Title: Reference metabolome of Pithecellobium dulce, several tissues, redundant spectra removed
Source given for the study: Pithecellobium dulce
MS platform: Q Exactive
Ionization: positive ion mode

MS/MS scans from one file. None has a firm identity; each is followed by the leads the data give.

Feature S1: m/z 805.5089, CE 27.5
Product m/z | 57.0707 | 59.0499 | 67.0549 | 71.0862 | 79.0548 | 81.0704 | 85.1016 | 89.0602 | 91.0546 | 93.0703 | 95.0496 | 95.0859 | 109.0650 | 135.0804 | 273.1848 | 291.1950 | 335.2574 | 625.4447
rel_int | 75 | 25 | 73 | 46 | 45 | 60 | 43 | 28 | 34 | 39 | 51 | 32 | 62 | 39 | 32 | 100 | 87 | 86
annotation | C4H9+ | C3H7O+ | C5H7+ | C5H11+ | C6H7+ | C6H9+ | C6H13+ | - | C7H7+ | C7H9+ | C6H7O+ | C7H11+ | C7H9O+ | C9H11O+ | C18H25O2+ | C18H27O3+ | C21H35O3+ | C39H61O6+
Best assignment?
Ion formula probably C45H73O12+.

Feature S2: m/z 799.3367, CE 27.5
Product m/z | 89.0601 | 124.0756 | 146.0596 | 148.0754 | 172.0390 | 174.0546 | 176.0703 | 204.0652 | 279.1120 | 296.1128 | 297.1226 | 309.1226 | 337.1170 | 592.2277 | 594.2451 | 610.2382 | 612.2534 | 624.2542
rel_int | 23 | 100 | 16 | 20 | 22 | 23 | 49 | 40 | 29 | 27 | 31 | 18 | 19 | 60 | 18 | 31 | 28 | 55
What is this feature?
Fragments with one fitting formula: 124.0756 C7H10NO+, 89.0601 C4H9O2+. Often a marker: 89.0601 (polyethylene glycol unit); isomers are possible. No confident formula. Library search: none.

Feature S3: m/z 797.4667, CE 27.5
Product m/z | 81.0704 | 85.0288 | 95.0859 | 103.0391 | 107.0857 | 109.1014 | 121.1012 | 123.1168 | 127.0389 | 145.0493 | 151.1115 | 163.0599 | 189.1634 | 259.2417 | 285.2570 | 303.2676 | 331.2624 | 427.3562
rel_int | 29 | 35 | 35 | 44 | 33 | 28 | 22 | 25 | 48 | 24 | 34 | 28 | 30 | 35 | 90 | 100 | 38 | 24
annotation | C6H9+ | C4H5O2+ | C7H11+ | C4H7O3+ | C8H11+ | C8H13+ | C9H13+ | C9H15+ | C6H7O3+ | C6H9O4+ | C10H15O+ | C6H11O5+ | C14H21+ | C19H31+ | C21H33+ | C21H35O+ | C22H35O2+ | C29H47O2+
What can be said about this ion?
Ion C42H69O14+, likely [M+H]+ of C42H68O14; structure open.

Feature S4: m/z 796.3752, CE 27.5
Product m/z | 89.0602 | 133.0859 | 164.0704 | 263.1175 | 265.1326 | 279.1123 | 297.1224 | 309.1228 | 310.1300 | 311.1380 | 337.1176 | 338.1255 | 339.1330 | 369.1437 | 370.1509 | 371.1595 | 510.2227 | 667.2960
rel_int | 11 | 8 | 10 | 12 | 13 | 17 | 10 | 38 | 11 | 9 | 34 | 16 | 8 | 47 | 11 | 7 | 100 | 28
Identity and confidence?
Fragments with one fitting formula: 133.0859 C6H13O3+, 89.0602 C4H9O2+. No confident formula. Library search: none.

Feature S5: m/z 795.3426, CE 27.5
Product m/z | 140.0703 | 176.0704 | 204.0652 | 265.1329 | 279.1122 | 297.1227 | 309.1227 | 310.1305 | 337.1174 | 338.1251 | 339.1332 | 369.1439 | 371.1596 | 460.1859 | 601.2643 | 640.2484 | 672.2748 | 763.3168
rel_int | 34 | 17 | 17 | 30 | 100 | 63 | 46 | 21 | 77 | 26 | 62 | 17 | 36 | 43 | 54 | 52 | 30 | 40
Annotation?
Precursor loses CH4O to 763.3168. No confident formula. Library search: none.

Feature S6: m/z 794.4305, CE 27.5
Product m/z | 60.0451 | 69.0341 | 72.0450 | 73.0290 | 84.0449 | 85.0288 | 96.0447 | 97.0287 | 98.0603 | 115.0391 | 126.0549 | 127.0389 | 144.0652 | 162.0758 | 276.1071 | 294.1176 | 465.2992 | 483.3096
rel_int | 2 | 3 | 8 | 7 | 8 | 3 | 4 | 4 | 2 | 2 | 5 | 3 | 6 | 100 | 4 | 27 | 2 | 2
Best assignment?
Fragments with one fitting formula: 144.0652 C6H10NO3+, 84.0449 C4H6NO+, 73.0290 C3H5O2+, 72.0450 C3H6NO+. No confident formula. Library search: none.

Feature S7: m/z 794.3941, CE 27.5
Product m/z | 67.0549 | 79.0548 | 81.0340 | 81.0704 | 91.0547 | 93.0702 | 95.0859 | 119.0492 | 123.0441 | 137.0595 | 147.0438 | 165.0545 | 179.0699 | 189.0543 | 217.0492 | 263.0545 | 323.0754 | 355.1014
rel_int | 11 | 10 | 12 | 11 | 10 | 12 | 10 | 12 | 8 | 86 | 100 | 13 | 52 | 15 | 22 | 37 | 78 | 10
annotation | C5H7+ | C6H7+ | C5H5O+ | C6H9+ | C7H7+ | C7H9+ | C7H11+ | C8H7O+ | C7H7O2+ | C8H9O2+ | C9H7O2+ | C9H9O3+ | C10H11O3+ | C11H9O3+ | C12H9O4+ | C13H11O6+ | C15H15O8+ | C16H19O9+
Annotation?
Ion formula probably C40H60NO15+.

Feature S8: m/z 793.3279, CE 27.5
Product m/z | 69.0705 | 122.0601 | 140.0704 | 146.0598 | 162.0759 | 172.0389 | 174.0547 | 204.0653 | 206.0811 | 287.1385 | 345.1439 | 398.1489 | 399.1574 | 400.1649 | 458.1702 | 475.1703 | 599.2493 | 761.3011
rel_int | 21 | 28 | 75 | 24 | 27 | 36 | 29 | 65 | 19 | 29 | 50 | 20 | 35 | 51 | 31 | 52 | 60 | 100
annotation | C5H9+ | C7H8NO+ | C7H10NO2+ | C9H8NO+ | C6H12NO4+ | C10H6NO2+ | C10H8NO2+ | C11H10NO3+ | C11H12NO3+ | C16H19N2O3+ | C18H21N2O5+ | C24H20N3O3+ | C24H21N3O3+• | C24H22N3O3+ | C26H24N3O5+ | C23H27N2O9+ | - | C39H45N4O12+ loss of CH4O
Identity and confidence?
[M+H]+ of C40H48N4O13; a weak lead is Bn-NCC-2, C=CC1=C(C)C(Cc2[nH]c(C3c4[nH]c(Cc5[nH]c(C=O)c(C)c5CCOC5OC(CO)C(O)C(O)C5O)c(C)c4C(=O)C3C(=O)O)c(CCC(=O)O)c2C)NC1=O or something close to it. Class: Tetrapyrroles and derivatives.

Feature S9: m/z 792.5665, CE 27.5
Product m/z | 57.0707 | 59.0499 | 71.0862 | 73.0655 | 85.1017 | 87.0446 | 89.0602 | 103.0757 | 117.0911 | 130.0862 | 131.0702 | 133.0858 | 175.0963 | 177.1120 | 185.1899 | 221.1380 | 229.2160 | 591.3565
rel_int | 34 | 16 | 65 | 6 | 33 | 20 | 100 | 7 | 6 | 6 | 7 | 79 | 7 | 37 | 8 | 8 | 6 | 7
annotation | C4H9+ | C3H7O+ | C5H11+ | C4H9O+ | C6H13+ | C4H7O2+ | C4H9O2+ | C5H11O2+ | C6H13O2+ | - | C6H11O3+ | C6H13O3+ | C8H15O4+ | C8H17O4+ | C12H25O+ | C10H21O5+ | C14H29O2+ | -
What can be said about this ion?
[M+NH4]+ of C38H78O15; a weak lead is CCCCCCCCCCOCCOCCOCCOCCOCCOCCOCCOCCOCCOCCOCCOCCOCCOCCO or something close to it. Class: Organooxygen compounds.
Possible structures for C38H78O15 [M+NH4]+ (probability): CCCCCCCCCCOCCOCCOCCOCCOCCOCCOCCOCCOCCOCCOCCOCCOCCOCCO (69%); other (31%)

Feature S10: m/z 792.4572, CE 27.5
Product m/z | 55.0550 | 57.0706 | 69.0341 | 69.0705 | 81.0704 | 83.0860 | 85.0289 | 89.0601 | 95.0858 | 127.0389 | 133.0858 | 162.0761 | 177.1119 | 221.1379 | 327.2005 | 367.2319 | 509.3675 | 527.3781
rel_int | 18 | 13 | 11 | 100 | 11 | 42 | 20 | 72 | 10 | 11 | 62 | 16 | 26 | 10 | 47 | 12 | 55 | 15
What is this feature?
Fragments with one fitting formula: 133.0858 C6H13O3+, 127.0389 C6H7O3+, 95.0858 C7H11+, 89.0601 C4H9O2+, 85.0289 C4H5O2+, 83.0860 C6H11+, 81.0704 C6H9+, 69.0705 C5H9+, 69.0341 C4H5O+. Often a marker: 133.0858 (polyethylene glycol unit), 89.0601 (polyethylene glycol unit); isomers are possible. No confident formula. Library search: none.

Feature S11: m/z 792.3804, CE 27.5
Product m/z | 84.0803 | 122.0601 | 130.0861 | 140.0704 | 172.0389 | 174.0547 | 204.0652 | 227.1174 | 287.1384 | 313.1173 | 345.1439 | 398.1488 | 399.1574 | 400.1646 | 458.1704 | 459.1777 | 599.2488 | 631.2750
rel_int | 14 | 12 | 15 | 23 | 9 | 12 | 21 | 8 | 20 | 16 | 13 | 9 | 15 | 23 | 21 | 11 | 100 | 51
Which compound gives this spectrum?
Fragments with one fitting formula: 130.0861 C6H12NO2+, 122.0601 C7H8NO+, 84.0803 C5H10N+. No confident formula. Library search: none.

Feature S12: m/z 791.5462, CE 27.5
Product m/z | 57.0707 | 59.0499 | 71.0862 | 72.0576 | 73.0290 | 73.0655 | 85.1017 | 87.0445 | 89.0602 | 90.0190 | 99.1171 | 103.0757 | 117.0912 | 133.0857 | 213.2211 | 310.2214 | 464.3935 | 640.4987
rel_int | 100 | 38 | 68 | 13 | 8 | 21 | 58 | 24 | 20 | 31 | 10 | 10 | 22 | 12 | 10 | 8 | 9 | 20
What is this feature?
Fragments with one fitting formula: 133.0857 C6H13O3+, 117.0912 C6H13O2+, 103.0757 C5H11O2+, 99.1171 C7H15+, 89.0602 C4H9O2+, 87.0445 C4H7O2+, 85.1017 C6H13+, 73.0655 C4H9O+, 73.0290 C3H5O2+, 71.0862 C5H11+. Often a marker: 89.0602 (polyethylene glycol unit); isomers are possible. No confident formula. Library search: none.

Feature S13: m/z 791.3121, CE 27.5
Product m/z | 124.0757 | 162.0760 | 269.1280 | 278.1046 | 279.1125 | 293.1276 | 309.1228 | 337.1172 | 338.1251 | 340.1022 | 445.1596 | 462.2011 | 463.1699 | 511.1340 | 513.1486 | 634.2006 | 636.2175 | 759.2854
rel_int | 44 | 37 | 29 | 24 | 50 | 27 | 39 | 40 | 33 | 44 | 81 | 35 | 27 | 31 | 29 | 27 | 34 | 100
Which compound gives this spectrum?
Fragments with one fitting formula: 124.0757 C7H10NO+. No confident formula. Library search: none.

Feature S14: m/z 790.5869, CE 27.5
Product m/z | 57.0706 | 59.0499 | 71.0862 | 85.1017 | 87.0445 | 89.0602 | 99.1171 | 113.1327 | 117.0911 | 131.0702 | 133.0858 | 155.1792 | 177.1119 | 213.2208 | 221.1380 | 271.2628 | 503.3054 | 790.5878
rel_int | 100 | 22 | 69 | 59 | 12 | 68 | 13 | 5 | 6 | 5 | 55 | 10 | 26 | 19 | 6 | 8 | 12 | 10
annotation | C4H9+ | C3H7O+ | C5H11+ | C6H13+ | C4H7O2+ | C4H9O2+ | C7H15+ | C8H17+ | C6H13O2+ | C6H11O3+ | C6H13O3+ | C11H23+ | C8H17O4+ | C14H29O+ | C10H21O5+ | C17H35O2+ | C22H47O12+ | C39H84NO14+ precursor
What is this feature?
Ion C39H84NO14+, likely [M+NH4]+ of C39H80O14; structure open. Class: Organooxygen compounds.
Possible structures for C39H80O14 [M+NH4]+ (probability): CCCCCCCCCCCCCOCCOCCOCCOCCOCCOCCOCCOCCOCCOCCOCCOCCOCCO (26%); CC(C)CCCCCCCCCCOCCOCCOCCOCCOCCOCCOCCOCCOCCOCCOCCOCCOCCO (5%); other (69%)

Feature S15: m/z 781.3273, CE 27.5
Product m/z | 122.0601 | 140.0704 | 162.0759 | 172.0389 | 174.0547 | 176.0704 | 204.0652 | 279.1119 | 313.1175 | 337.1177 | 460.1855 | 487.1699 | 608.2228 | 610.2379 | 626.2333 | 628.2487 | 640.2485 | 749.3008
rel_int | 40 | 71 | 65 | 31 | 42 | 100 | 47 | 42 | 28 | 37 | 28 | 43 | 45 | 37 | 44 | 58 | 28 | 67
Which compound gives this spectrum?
Fragments with one fitting formula: 122.0601 C7H8NO+. No confident formula. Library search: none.
